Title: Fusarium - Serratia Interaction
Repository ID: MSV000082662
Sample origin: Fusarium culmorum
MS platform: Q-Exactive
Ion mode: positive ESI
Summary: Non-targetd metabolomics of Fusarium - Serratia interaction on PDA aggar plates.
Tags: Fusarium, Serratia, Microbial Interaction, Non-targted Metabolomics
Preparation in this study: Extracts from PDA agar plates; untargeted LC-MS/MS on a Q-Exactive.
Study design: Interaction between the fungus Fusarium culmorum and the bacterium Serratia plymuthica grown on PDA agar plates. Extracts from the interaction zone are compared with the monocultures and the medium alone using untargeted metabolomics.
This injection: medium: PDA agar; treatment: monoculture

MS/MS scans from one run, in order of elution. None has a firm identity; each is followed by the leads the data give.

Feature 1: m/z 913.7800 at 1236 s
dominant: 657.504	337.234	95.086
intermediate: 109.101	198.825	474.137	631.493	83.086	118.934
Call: Fragments with one fitting formula: 109.101 C8H13+, 95.086 C7H11+, 83.086 C6H11+.

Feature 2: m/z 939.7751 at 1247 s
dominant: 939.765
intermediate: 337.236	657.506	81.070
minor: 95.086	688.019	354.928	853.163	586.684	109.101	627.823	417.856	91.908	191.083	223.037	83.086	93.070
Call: Fragments with one fitting formula: 109.101 C8H13+, 95.086 C7H11+, 93.070 C7H9+, 83.086 C6H11+, 81.070 C6H9+.

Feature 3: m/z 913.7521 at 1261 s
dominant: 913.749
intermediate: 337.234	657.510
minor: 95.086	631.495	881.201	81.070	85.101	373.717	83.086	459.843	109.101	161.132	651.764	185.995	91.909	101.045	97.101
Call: Ion formula probably C55H102NaO8+.
Peak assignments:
  m/z 913.749 precursor
  m/z 631.495 C39H67O6+
  m/z 337.234 C18H34NaO4+
  m/z 161.132 C12H17+
  m/z 109.101 C8H13+
  m/z 97.101 C7H13+
  m/z 95.086 C7H11+
  m/z 85.101 C6H13+
  m/z 83.086 C6H11+
  m/z 81.070 C6H9+

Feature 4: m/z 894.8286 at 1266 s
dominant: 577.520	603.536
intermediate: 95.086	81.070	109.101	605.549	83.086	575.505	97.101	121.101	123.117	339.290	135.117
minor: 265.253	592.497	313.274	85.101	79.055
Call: Fragments with one fitting formula: 135.117 C10H15+, 123.117 C9H15+, 121.101 C9H13+, 109.101 C8H13+, 97.101 C7H13+, 95.086 C7H11+, 83.086 C6H11+, 81.070 C6H9+.

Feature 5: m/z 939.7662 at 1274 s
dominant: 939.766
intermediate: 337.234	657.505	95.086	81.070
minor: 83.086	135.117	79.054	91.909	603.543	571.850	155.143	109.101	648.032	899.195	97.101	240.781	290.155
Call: Ion formula probably C57H104NaO8+.
Peak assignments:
  m/z 939.766 precursor
  m/z 657.505 C39H70NaO6+
  m/z 337.234 C18H34NaO4+
  m/z 155.143 C10H19O+
  m/z 135.117 C10H15+
  m/z 109.101 C8H13+
  m/z 97.101 C7H13+
  m/z 95.086 C7H11+
  m/z 83.086 C6H11+
  m/z 81.070 C6H9+
  m/z 79.054 C6H7+

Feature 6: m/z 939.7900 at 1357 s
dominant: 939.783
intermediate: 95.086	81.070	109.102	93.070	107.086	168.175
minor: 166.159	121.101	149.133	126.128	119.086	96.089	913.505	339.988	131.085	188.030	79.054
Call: Fragments with one fitting formula: 168.175 C11H22N+, 166.159 C11H20N+, 149.133 C11H17+, 131.085 C10H11+, 126.128 C8H16N+, 121.101 C9H13+, 119.086 C9H11+, 109.102 C8H13+, 107.086 C8H11+, 95.086 C7H11+, 93.070 C7H9+, 81.070 C6H9+, 79.054 C6H7+.

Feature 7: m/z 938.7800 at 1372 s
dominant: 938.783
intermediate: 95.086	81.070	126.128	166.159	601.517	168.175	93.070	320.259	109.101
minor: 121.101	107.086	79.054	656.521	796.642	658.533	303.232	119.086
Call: Ion formula probably C59H104NO7+. Estimated probability 0.56.
Peak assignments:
  m/z 938.783 precursor
  m/z 796.642 C50H86NO6+ (C9H18O lost)
  m/z 601.517 C39H69O4+
  m/z 320.259 C20H34NO2+
  m/z 303.232 C20H31O2+
  m/z 168.175 C11H22N+
  m/z 166.159 C11H20N+
  m/z 126.128 C8H16N+
  m/z 121.101 C9H13+
  m/z 119.086 C9H11+
  m/z 109.101 C8H13+
  m/z 107.086 C8H11+
  m/z 95.086 C7H11+
  m/z 93.070 C7H9+
  m/z 81.070 C6H9+
  m/z 79.054 C6H7+

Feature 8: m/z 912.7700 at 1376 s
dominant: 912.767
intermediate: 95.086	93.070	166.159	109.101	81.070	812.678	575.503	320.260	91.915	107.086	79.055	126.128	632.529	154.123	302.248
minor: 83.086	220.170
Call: Fragments with one fitting formula: 166.159 C11H20N+, 154.123 C9H16NO+, 126.128 C8H16N+, 109.101 C8H13+, 107.086 C8H11+, 95.086 C7H11+, 93.070 C7H9+, 83.086 C6H11+, 81.070 C6H9+, 79.055 C6H7+.
